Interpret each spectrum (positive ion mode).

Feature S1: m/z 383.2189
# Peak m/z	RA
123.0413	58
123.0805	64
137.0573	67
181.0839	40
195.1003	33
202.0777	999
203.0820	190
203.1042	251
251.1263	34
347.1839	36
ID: Ion formula probably C22H32NaO4+. This ion alone may not settle the call. RT = 7.4 min

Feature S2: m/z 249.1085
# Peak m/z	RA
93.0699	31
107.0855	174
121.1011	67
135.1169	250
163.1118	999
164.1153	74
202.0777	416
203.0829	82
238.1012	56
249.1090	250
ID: Small ions: 163.1118 C11H15O+, 135.1169 C10H15+, 121.1011 C9H13+, 107.0855 C8H11+. RT = 7.3 min

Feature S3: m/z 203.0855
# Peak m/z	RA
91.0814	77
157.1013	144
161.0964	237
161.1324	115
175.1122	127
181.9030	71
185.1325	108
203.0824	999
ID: Ion formula probably C16H11+. May be an in-source fragment. RT = 7.0 min

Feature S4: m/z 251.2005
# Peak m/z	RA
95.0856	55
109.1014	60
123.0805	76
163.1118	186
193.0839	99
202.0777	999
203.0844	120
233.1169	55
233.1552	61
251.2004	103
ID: Ion C16H27O2+, likely [M+H]+ of C16H26O2; structure open. Some main peaks are unassigned, so the spectrum may be mixed. RT = 7.3 min

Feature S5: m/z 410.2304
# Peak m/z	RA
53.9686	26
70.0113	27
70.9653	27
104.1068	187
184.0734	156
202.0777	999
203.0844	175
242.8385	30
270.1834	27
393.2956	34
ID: Candidate ion formulas, none certain: C18H37NO7P+, score 0.60. The first would be C18H36NO7P as [M+H]+. Under C18H37NO7P+: peaks explained: 184.0734 C5H15NO4P+, 104.1068 C5H14NO+. RT = 7.0 min

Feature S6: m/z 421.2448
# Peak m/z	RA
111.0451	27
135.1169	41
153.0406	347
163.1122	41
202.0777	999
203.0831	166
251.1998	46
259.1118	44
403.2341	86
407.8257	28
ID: Candidate ion formulas, none certain: C21H33N4O5+, score 0.73. The first would be C21H32N4O5 as [M+H]+. Under C21H33N4O5+: fragment formulas: 403.2341 C21H31N4O4+, 259.1118 C19H15O+, 251.1998 C16H27O2+, 163.1122 C11H15O+, 153.0406 C5H5N4O2+, 135.1169 C10H15+. RT = 7.3 min

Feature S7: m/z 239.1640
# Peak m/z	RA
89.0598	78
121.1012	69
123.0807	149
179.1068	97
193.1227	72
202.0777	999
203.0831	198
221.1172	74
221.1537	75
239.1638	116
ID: Ion C14H23O3+, likely [M+H]+ of C14H22O3; structure open. Some main peaks are unassigned, so the spectrum may be mixed. RT = 7.4 min

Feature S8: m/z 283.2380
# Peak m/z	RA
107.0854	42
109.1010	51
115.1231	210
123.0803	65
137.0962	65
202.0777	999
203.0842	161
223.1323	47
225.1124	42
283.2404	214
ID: Small ions: 137.0962 C9H13O+, 123.0803 C8H11O+, 115.1231 C6H15N2+, 109.1010 C8H13+. RT = 6.9 min

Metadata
Listed for the study as a whole: Synechococcus, environmental samples
Acquired on: Orbitrap Exploris 480
Study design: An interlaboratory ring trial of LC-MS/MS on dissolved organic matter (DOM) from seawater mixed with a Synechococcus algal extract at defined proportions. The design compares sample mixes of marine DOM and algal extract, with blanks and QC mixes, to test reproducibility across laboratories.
This injection: material: algal extract only; method: Pos mode, MS2, Orbitrap Exploris 480, C18
Dataset: DOM Interlab Ring Trial LCMS - Lab 26
